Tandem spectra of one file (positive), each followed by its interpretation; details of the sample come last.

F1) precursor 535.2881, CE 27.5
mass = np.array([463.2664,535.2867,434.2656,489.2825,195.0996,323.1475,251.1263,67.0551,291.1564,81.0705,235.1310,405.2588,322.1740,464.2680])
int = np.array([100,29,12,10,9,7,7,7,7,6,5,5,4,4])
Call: Tentative composition C27H44NaO9+.
Fragment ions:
- 535.2867 C27H44NaO9+ (precursor)
- 489.2825 C26H42NaO7+ (CH2O2 lost)
- 463.2664 C24H40NaO7+ (C3H4O2 lost)
- 323.1475 C15H24NaO6+
- 291.1564 C15H24NaO4+
- 251.1263 C12H20NaO4+
- 235.1310 C12H20NaO3+
- 195.0996 C9H16NaO3+
- 81.0705 C6H9+
- 67.0551 C5H7+

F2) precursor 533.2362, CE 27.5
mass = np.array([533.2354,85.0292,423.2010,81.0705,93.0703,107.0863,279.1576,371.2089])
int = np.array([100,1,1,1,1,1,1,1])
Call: Tentative composition C26H38NaO10+.
Fragment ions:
- 533.2354 C26H38NaO10+ (precursor)
- 423.2010 C22H31O8+
- 279.1576 C14H24NaO4+
- 107.0863 C8H11+
- 93.0703 C7H9+
- 85.0292 C4H5O2+
- 81.0705 C6H9+

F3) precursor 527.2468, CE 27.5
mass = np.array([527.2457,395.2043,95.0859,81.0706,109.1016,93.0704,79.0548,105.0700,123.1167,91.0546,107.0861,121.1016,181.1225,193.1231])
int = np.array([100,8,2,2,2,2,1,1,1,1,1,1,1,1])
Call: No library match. Tentative formulas, best first: C24H40NaO11+ (score 0.23, explains 75%). Losses from the precursor: C5H8O4 to 395.2043. By mass alone: 123.1167 C9H15+, 121.1016 C9H13+, 109.1016 C8H13+, 107.0861 C8H11+, 105.0700 C8H9+, 95.0859 C7H11+, 93.0704 C7H9+, 91.0546 C7H7+, 79.0548 C6H7+.

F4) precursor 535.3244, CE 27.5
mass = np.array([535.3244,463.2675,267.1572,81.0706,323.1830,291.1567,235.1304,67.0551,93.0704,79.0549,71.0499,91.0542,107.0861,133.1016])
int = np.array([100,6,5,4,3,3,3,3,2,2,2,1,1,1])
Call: Likely formula C28H48O8 ([M+Na]+, ion C28H48NaO8+).
Fragment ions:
- 535.3244 C28H48NaO8+ (precursor)
- 323.1830 C16H28NaO5+
- 291.1567 C15H24NaO4+
- 267.1572 C13H24NaO4+
- 235.1304 C12H20NaO3+
- 133.1016 C10H13+
- 107.0861 C8H11+
- 93.0704 C7H9+
- 91.0542 C7H7+
- 81.0706 C6H9+
- 79.0549 C6H7+
- 71.0499 C4H7O+
- 67.0551 C5H7+

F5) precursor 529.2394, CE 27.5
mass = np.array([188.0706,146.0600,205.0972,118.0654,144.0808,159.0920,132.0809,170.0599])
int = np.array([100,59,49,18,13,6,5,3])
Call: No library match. Tentative formulas, best first: C24H37N2O11+ (score 0.68, explains 98%). If C24H37N2O11+: peaks explained: 205.0972 C11H13N2O2+, 188.0706 C11H10NO2+, 159.0920 C10H11N2+, 146.0600 C9H8NO+, 144.0808 C10H10N+, 132.0809 C9H10N+, 118.0654 C8H8N+.

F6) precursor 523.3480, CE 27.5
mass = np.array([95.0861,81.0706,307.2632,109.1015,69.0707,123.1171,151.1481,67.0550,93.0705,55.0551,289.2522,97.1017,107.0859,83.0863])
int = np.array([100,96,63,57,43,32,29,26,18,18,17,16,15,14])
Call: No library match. No formula scored well. By mass alone: 151.1481 C11H19+, 123.1171 C9H15+, 109.1015 C8H13+, 107.0859 C8H11+, 97.1017 C7H13+, 95.0861 C7H11+.

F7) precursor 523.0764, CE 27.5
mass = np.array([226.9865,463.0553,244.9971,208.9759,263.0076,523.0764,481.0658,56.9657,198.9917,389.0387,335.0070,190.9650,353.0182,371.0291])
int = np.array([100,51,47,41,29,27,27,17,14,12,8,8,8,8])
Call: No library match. Tentative formulas, best first: C20H19N4O11S+ (score 0.29, explains 92%). Losses from the precursor: C2H2O to 481.0658, C2H4O2 to 463.0553.

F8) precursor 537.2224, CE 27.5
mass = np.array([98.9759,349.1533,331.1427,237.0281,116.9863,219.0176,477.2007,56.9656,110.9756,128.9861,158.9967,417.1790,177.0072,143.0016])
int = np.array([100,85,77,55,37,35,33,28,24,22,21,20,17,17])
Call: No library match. Tentative formulas, best first: C20H43O12P2+ (score 0.12, explains 91%). Losses from the precursor: C2H4O2 to 477.2007.

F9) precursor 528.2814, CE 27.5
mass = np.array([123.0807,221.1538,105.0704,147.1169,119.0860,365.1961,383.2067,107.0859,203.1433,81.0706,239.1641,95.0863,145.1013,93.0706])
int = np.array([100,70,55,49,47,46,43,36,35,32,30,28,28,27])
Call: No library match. No formula scored well. By mass alone: 147.1169 C11H15+, 145.1013 C11H13+, 123.0807 C8H11O+, 119.0860 C9H11+, 107.0859 C8H11+, 105.0704 C8H9+.

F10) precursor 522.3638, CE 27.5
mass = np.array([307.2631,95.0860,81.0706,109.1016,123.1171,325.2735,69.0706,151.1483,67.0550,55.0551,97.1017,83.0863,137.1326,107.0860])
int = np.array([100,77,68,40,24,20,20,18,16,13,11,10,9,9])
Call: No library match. No formula scored well. By mass alone: 151.1483 C11H19+, 137.1326 C10H17+, 123.1171 C9H15+, 109.1016 C8H13+, 107.0860 C8H11+, 97.1017 C7H13+, 95.0860 C7H11+.

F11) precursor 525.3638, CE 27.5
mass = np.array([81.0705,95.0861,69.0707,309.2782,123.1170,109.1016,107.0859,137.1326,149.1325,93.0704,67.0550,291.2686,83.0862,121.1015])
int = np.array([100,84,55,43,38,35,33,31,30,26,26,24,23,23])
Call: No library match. No formula scored well. By mass alone: 149.1325 C11H17+, 137.1326 C10H17+, 123.1170 C9H15+, 121.1015 C9H13+, 109.1016 C8H13+, 107.0859 C8H11+, 95.0861 C7H11+, 93.0704 C7H9+.

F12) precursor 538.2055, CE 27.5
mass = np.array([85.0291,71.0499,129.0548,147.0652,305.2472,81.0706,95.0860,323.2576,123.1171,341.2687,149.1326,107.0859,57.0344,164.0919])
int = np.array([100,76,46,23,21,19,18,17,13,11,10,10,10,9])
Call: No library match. No formula scored well. By mass alone: 164.0919 C6H14NO4+, 149.1326 C11H17+, 147.0652 C6H11O4+, 129.0548 C6H9O3+, 123.1171 C9H15+, 107.0859 C8H11+, 95.0860 C7H11+.

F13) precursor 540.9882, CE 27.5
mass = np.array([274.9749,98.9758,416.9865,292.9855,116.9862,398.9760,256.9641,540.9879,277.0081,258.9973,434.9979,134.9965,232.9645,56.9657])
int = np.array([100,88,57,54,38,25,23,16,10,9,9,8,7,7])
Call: Likely inorganic or metal-containing ion.

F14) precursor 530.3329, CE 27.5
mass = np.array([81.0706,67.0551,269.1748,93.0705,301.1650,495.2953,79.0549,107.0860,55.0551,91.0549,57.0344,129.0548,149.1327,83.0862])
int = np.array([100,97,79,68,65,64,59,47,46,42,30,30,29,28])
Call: Likely formula C27H44O9 ([M+NH4]+, ion C27H48NO9+).
Fragment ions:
- 495.2953 C27H43O8+ (H2O + NH3 lost)
- 301.1650 C15H25O6+
- 269.1748 C15H25O4+
- 149.1327 C11H17+
- 129.0548 C6H9O3+
- 107.0860 C8H11+
- 93.0705 C7H9+
- 91.0549 C7H7+
- 83.0862 C6H11+
- 81.0706 C6H9+
- 79.0549 C6H7+
- 67.0551 C5H7+
- 57.0344 C3H5O+
- 55.0551 C4H7+

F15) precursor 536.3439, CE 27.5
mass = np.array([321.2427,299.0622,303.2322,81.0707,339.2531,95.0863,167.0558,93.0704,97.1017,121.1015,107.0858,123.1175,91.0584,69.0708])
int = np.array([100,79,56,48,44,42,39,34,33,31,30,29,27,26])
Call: Likely formula C26H46O10 ([M+NH4]+, ion C26H50NO10+).
Fragment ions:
- 339.2531 C20H35O4+
- 167.0558 C5H11O6+
- 123.1175 C9H15+
- 121.1015 C9H13+
- 107.0858 C8H11+
- 97.1017 C7H13+
- 95.0863 C7H11+
- 93.0704 C7H9+
- 81.0707 C6H9+
- 69.0708 C5H9+

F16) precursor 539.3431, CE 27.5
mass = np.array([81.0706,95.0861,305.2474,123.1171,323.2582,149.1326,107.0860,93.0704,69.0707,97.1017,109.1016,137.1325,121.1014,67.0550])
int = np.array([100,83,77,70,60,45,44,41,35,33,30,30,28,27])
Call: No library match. No formula scored well. By mass alone: 149.1326 C11H17+, 137.1325 C10H17+, 123.1171 C9H15+, 121.1014 C9H13+, 109.1016 C8H13+, 107.0860 C8H11+, 97.1017 C7H13+, 95.0861 C7H11+, 93.0704 C7H9+.

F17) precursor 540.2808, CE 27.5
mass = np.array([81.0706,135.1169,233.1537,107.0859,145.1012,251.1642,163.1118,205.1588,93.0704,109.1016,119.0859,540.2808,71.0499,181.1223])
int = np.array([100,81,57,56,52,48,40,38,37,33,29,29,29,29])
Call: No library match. No formula scored well. By mass alone: 163.1118 C11H15O+, 145.1012 C11H13+, 135.1169 C10H15+, 119.0859 C9H11+, 109.1016 C8H13+, 107.0859 C8H11+, 93.0704 C7H9+.

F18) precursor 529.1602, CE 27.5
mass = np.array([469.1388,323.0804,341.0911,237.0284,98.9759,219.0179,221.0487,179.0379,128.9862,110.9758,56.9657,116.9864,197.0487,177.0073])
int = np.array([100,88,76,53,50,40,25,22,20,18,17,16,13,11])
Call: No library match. Tentative formulas, best first: C20H35O12P2+ (score 0.38, explains 93%). Losses from the precursor: C2H4O2 to 469.1388.

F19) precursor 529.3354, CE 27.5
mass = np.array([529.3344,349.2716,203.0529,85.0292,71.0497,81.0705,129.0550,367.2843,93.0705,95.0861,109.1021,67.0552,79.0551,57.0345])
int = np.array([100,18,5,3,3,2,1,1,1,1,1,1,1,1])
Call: Tentative composition C26H50NaO9+.
Fragment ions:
- 529.3344 C26H50NaO9+ (precursor)
- 367.2843 C22H39O4+
- 349.2716 C20H38NaO3+
- 203.0529 C6H12NaO6+
- 129.0550 C6H9O3+
- 109.1021 C8H13+
- 95.0861 C7H11+
- 93.0705 C7H9+
- 85.0292 C4H5O2+
- 81.0705 C6H9+
- 79.0551 C6H7+
- 71.0497 C4H7O+
- 67.0552 C5H7+
- 57.0345 C3H5O+

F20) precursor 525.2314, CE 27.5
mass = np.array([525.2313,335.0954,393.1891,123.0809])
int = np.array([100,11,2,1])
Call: Likely formula C24H38O11 ([M+Na]+, ion C24H38NaO11+).
Fragment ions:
- 525.2313 C24H38NaO11+ (precursor)
- 393.1891 C19H30NaO7+
- 335.0954 C11H20NaO10+
- 123.0809 C8H11O+
Candidates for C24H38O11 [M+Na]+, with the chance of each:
- CC1=C(C=CC(C)OC2OC(COC3OCC(O)C(O)C3O)C(O)C(O)C2O)C(C)(C)CC(=O)C1 (0.13)
- not listed (0.87)

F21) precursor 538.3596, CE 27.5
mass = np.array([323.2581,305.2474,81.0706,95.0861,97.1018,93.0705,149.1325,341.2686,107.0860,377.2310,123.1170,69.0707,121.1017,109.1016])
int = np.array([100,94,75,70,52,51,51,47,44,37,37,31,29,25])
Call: Likely formula C26H48O10 ([M+NH4]+, ion C26H52NO10+).
Fragment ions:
- 341.2686 C20H37O4+
- 149.1325 C11H17+
- 123.1170 C9H15+
- 121.1017 C9H13+
- 109.1016 C8H13+
- 107.0860 C8H11+
- 97.1018 C7H13+
- 95.0861 C7H11+
- 93.0705 C7H9+
- 81.0706 C6H9+
- 69.0707 C5H9+

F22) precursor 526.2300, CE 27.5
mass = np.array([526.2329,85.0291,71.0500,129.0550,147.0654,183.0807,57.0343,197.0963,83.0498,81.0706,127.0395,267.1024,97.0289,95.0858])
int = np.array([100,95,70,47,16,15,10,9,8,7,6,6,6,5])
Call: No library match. No formula scored well. By mass alone: 147.0654 C6H11O4+, 129.0550 C6H9O3+, 127.0395 C6H7O3+, 97.0289 C5H5O2+, 95.0858 C7H11+.

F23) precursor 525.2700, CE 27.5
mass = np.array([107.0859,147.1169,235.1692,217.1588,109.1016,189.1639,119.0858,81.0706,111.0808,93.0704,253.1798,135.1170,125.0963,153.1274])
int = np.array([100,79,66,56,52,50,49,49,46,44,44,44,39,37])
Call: Tentative composition C27H41O10+.
Fragment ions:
- 253.1798 C15H25O3+
- 235.1692 C15H23O2+
- 217.1588 C15H21O+
- 189.1639 C14H21+
- 153.1274 C10H17O+
- 147.1169 C11H15+
- 135.1170 C10H15+
- 125.0963 C8H13O+
- 119.0858 C9H11+
- 111.0808 C7H11O+
- 109.1016 C8H13+
- 107.0859 C8H11+
- 93.0704 C7H9+
- 81.0706 C6H9+

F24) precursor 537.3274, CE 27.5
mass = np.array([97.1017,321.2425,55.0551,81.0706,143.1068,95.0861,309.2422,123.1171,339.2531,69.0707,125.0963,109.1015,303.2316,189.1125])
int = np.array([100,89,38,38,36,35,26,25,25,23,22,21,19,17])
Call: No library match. No formula scored well. By mass alone: 143.1068 C8H15O2+, 125.0963 C8H13O+, 123.1171 C9H15+, 109.1015 C8H13+, 97.1017 C7H13+, 95.0861 C7H11+.

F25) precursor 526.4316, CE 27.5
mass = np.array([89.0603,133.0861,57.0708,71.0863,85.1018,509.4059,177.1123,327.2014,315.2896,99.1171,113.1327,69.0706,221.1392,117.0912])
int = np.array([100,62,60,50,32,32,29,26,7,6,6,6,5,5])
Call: [M+NH4]+ of C27H56O8; a weak lead is CCCCCCCCCCCCCOCCOCCOCCOCCOCCOCCOCCO or something close to it. Class: Organooxygen compounds.
Fragment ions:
- 509.4059 C27H57O8+ (NH3 lost)
- 327.2014 C14H31O8+
- 117.0912 C6H13O2+
- 113.1327 C8H17+
- 99.1171 C7H15+
- 85.1018 C6H13+
- 71.0863 C5H11+
- 69.0706 C5H9+
- 57.0708 C4H9+
Candidates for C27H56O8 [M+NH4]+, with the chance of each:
- CCCCCCCCCCCCCOCCOCCOCCOCCOCCOCCOCCO (0.68)
- CC(C)CCCCCCCCCCOCCOCCOCCOCCOCCOCCOCCO (0.04)
- not listed (0.28)

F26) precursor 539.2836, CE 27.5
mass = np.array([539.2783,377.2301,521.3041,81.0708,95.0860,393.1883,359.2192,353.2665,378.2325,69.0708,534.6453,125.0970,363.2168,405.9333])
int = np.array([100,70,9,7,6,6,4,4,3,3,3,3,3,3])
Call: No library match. No formula scored well. Losses from the precursor: C6H10O5 to 377.2301. By mass alone: 95.0860 C7H11+.

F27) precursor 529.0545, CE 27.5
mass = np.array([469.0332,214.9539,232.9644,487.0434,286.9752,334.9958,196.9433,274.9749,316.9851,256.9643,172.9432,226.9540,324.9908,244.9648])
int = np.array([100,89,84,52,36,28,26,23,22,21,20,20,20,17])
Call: Likely inorganic or metal-containing ion.

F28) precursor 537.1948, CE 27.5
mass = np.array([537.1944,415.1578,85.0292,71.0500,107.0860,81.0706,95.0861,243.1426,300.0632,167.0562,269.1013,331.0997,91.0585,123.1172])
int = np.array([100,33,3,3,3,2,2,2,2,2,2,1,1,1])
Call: Tentative composition C24H34NaO12+.
Fragment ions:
- 537.1944 C24H34NaO12+ (precursor)
- 415.1578 C17H28NaO10+
- 331.0997 C12H20NaO9+
- 269.1013 C13H17O6+
- 123.1172 C9H15+
- 107.0860 C8H11+
- 95.0861 C7H11+
- 85.0292 C4H5O2+
- 81.0706 C6H9+
- 71.0500 C4H7O+

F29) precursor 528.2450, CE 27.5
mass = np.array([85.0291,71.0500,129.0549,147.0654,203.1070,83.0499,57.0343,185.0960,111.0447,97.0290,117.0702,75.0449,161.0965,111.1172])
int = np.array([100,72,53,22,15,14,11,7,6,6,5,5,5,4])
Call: Tentative composition C25H38NO11+.
Fragment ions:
- 203.1070 C13H15O2+
- 185.0960 C13H13O+
- 161.0965 C11H13O+
- 147.0654 C6H11O4+
- 129.0549 C6H9O3+
- 117.0702 C9H9+
- 111.1172 C8H15+
- 111.0447 C6H7O2+
- 97.0290 C5H5O2+
- 85.0291 C4H5O2+
- 83.0499 C5H7O+
- 75.0449 C3H7O2+
- 71.0500 C4H7O+
- 57.0343 C3H5O+

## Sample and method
Study organism: Bergenia purpurascens
Mass spectrometer: Q Exactive
Project: Reference metabolome of Bergenia purpurascens, several tissues, redundant spectra removed
